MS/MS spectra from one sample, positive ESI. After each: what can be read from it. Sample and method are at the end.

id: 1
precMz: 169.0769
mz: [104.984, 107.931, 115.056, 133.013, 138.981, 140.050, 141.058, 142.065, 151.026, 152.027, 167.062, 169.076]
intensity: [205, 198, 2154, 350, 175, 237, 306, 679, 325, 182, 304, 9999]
ann: [null, null, "C9H7+ (loss of C2H2N2)", null, null, "C10H6N+ (loss of CH3N)", null, "C10H8N+ (loss of HCN)", null, null, null, "precursor"]
Result: Tentatively Norharman, c1ccc2c(c1)[nH]c1cnccc12 (C11H8N2, [M+H]+). This scan alone may not settle the call. It comes off at 8.2 min.
Chance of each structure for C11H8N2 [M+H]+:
- Norharman, c1ccc2c(c1)[nH]c1cnccc12 0.54
- 5-Carboline, c1ccc2c(c1)[nH]c1ccncc12 0.04
- other 0.42

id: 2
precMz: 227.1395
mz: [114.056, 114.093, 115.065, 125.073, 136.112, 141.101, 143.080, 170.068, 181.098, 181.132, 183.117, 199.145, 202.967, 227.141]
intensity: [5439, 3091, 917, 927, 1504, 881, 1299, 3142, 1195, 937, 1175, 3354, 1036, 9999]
ann: ["C5H8NO2+", "C6H12NO+", null, null, "C9H14N+ (loss of C2H5NO3)", "C7H13N2O+ (loss of C4H6O2)", null, null, "C9H13N2O2+ (loss of C2H6O)", "C10H17N2O+ (loss of CH2O2)", null, "C10H19N2O2+ (loss of CO)", null, "precursor"]
Result: Likely formula C11H18N2O3 ([M+H]+, ion C11H19N2O3+). It comes off at 8.5 min.
Chance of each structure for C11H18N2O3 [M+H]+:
- cyclo(L-Leu-L-4-Hyp), CC(C)CC1NC(=O)C2CC(O)CN2C1=O 0.19
- CCC(C)C1NC(=O)C2CC(O)CN2C1=O 0.04
- other 0.77

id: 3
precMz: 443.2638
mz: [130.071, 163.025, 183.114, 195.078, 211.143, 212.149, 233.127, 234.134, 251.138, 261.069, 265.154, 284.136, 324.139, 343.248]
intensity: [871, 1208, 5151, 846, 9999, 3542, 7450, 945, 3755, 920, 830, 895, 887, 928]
ann: [null, null, null, null, null, null, null, null, null, null, null, "C14H19N3NaO2+", null, null]
Result: Ion formula probably C22H36N4NaO4+. This scan alone may not settle the call. It comes off at 8.7 min.

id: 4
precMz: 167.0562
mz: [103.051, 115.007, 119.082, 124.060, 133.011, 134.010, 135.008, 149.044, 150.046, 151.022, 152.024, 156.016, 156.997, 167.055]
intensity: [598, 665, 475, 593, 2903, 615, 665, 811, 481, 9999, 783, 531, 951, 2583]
ann: [null, null, null, null, null, null, null, "C5H9O5+ (loss of H2O)", null, "C4H7O6+ (loss of CH4)", null, null, null, "precursor"]
Result: Likely formula C5H10O6 ([M+H]+, ion C5H11O6+). This scan alone may not settle the call. It comes off at 9.1 min.

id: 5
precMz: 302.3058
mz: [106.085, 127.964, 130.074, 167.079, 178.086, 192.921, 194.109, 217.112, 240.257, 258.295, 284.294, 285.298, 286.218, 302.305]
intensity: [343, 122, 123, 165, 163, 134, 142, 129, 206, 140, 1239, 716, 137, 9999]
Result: The ion is C18H40NO2+. It comes off at 9.7 min.

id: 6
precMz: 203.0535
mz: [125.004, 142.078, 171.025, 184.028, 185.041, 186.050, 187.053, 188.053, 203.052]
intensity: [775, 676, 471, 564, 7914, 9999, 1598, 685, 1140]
ann: ["C6H5OS+ (loss of C6H6)", null, "C11H7S+ (loss of CH4O)", null, "C12H9S+ (loss of H2O)", null, null, null, "precursor"]
Result: Tentatively Diphenylsulfoxide, [O-][S+](c1ccccc1)c1ccccc1 (C12H10OS, [M+H]+). It comes off at 9.9 min.
Chance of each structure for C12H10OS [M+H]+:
- Diphenylsulfoxide, [O-][S+](c1ccccc1)c1ccccc1 0.67
- other 0.33

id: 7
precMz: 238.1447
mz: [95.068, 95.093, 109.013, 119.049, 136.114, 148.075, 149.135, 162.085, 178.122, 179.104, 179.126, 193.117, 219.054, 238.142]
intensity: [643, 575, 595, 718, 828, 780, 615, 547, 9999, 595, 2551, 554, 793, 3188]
ann: [null, null, null, "C8H7O+", "C9H14N+", "C9H10NO+ (loss of C4H10O2)", null, null, "C11H16NO+ (loss of C2H4O2)", null, null, null, null, "precursor"]
Result: Likely formula C13H19NO3 ([M+H]+, ion C13H20NO3+). It comes off at 10.3 min.
Chance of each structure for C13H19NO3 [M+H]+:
- methyl (2S)-2-amino-3-(4-propoxyphenyl)propanoate, CCCOc1ccc(CC(N)C(=O)OC)cc1 0.17
- other 0.83

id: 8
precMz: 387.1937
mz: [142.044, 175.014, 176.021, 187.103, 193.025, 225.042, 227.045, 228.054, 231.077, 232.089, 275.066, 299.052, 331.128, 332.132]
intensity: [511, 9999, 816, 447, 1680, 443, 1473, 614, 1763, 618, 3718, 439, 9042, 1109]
ann: [null, "C6H8O4P+", null, null, "C6H10O5P+", null, "C10H12O4P+", null, "C10H16O4P+", null, "C11H16O6P+", null, "C15H24O6P+ (loss of C4H8)", null]
Result: Ion formula probably C19H32O6P+. It comes off at 10.5 min.
Chance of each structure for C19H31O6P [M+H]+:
- CC(C)(C)c1ccc(OP2(=O)OCC(CO)(CO)CO2)c(C(C)(C)C)c1 (in silico) 0.18
- other 0.82

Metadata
Organism listed for the study: Colostethus panamansis
Acquired on: maXis
Study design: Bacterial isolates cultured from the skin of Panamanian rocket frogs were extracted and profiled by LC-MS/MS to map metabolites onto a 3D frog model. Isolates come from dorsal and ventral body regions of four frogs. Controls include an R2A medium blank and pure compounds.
Medium: R2A broth
Extract: ethyl acetate
Setting: ventral skin
Dataset: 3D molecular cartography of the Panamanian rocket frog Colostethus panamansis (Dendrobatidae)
